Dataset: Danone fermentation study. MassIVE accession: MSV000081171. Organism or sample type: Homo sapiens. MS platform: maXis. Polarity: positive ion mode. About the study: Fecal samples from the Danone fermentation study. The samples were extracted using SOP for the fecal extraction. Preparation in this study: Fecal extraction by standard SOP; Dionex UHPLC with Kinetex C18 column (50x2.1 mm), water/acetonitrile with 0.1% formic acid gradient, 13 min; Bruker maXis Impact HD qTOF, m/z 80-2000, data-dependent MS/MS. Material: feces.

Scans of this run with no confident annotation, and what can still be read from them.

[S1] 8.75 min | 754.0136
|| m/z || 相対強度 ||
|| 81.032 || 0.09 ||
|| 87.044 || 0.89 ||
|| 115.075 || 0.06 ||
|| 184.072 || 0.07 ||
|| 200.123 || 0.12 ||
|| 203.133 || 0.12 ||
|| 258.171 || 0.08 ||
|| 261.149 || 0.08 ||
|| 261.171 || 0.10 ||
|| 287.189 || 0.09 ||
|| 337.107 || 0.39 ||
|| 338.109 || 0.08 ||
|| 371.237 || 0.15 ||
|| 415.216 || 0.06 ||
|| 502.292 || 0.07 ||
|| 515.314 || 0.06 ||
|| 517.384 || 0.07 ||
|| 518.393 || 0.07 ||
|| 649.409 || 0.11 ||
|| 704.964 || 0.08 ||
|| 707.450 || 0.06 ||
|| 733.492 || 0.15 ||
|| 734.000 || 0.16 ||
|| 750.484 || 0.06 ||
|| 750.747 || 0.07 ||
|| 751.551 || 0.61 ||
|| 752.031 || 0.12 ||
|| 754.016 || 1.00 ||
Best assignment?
Low-mass fragments fit 115.075 C6H11O2+, 87.044 C4H7O2+. No formula scored well. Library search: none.

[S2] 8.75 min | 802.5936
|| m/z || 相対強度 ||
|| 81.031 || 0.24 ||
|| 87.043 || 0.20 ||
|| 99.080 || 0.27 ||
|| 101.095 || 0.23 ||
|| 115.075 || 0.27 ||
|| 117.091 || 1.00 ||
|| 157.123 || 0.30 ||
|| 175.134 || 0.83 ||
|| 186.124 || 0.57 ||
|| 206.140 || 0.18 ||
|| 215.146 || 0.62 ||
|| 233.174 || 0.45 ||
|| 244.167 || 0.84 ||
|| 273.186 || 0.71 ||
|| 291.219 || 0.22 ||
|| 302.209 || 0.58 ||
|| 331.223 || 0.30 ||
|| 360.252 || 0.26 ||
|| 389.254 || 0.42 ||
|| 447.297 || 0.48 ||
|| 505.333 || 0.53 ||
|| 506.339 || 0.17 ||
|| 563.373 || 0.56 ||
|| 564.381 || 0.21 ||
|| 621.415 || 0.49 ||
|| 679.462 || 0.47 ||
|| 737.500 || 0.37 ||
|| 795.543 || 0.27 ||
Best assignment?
Low-mass fragments fit 117.091 C6H13O2+, 115.075 C6H11O2+. No formula scored well. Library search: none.

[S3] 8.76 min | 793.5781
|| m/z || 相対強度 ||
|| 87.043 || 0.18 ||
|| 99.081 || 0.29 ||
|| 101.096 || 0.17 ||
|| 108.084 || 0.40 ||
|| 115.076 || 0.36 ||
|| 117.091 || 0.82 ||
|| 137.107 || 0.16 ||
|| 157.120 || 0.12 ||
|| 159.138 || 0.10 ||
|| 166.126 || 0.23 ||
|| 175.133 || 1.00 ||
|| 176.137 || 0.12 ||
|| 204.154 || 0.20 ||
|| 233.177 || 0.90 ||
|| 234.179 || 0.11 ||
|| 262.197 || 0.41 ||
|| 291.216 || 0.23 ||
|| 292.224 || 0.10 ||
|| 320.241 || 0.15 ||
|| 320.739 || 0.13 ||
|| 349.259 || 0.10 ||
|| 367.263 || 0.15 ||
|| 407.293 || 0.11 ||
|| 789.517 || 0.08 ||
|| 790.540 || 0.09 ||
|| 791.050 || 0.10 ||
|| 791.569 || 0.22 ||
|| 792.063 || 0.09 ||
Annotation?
Low-mass fragments fit 159.138 C9H19O2+, 137.107 C8H13N2+, 117.091 C6H13O2+, 101.096 C6H13O+. No formula scored well. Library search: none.

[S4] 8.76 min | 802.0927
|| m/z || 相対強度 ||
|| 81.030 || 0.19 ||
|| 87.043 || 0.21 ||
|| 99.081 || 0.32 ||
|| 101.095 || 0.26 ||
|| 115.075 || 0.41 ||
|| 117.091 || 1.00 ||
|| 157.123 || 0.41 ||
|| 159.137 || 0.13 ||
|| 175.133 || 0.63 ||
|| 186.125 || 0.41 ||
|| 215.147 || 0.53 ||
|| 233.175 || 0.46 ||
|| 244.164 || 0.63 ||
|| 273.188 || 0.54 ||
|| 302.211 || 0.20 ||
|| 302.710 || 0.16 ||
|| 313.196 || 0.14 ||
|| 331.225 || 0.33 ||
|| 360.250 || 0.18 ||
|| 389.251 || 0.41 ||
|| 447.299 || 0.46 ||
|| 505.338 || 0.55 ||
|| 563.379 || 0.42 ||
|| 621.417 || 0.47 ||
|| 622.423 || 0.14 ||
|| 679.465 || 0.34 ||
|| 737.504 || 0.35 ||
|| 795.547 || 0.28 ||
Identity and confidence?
Low-mass fragments fit 159.137 C9H19O2+, 157.123 C9H17O2+, 117.091 C6H13O2+, 115.075 C6H11O2+. No formula scored well. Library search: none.

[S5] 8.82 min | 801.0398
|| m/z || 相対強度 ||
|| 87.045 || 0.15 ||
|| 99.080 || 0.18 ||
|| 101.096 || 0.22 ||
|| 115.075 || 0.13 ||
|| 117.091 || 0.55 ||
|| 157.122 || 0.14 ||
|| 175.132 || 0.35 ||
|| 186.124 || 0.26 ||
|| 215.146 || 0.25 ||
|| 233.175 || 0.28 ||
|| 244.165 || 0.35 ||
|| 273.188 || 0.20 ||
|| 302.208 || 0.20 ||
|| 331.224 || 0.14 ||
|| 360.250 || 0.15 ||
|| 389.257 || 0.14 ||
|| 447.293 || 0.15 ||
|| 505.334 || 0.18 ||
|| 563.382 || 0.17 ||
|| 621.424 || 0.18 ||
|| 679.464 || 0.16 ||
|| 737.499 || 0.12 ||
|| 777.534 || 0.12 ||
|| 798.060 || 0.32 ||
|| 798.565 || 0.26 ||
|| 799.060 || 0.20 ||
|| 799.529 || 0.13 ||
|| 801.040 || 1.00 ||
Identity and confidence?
Low-mass fragments fit 157.122 C9H17O2+, 117.091 C6H13O2+, 101.096 C6H13O+, 99.080 C6H11O+. No formula scored well. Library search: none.

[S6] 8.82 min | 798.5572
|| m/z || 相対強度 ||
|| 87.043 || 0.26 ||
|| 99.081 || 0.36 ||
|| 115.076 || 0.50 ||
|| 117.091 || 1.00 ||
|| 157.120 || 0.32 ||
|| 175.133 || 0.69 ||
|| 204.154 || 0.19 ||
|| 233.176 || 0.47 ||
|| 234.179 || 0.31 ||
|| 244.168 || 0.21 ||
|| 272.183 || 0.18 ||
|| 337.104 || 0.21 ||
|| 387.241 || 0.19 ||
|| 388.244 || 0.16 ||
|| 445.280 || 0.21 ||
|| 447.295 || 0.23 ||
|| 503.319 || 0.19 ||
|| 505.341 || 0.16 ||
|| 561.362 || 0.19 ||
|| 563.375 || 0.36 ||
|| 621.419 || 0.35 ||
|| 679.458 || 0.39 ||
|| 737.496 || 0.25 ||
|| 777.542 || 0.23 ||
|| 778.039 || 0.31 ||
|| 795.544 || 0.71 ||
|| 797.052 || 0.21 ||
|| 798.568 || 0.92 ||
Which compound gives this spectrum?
Low-mass fragments fit 117.091 C6H13O2+, 99.081 C6H11O+. No formula scored well. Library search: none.

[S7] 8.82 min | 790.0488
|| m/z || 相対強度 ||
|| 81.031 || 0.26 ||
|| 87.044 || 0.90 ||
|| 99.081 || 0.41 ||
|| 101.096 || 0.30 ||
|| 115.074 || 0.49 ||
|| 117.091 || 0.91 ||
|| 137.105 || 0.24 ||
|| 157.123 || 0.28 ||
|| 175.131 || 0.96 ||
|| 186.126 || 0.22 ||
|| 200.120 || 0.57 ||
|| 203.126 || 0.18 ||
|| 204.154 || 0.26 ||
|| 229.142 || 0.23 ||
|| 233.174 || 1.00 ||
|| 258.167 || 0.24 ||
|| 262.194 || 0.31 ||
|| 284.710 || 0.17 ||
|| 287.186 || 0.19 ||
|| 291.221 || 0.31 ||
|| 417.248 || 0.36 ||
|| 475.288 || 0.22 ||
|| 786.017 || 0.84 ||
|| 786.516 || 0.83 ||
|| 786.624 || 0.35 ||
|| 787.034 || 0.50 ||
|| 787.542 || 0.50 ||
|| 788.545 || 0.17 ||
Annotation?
Low-mass fragments fit 117.091 C6H13O2+, 101.096 C6H13O+, 99.081 C6H11O+. No formula scored well. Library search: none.

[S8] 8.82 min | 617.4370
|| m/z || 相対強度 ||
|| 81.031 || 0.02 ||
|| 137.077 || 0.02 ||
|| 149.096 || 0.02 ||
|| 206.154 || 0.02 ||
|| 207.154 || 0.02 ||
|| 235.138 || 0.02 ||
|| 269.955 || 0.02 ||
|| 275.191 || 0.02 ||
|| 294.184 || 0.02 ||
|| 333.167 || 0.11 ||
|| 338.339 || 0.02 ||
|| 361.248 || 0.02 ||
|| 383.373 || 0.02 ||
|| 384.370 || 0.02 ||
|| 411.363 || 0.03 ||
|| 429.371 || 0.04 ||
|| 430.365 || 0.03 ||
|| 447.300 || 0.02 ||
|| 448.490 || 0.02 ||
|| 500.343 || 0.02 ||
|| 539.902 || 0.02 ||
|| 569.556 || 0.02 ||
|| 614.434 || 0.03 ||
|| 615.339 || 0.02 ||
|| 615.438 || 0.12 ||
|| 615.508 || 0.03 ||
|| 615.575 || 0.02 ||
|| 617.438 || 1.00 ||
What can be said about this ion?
Best ion formula, uncertain: C35H62NaO7+. A better scan would help confirm this.
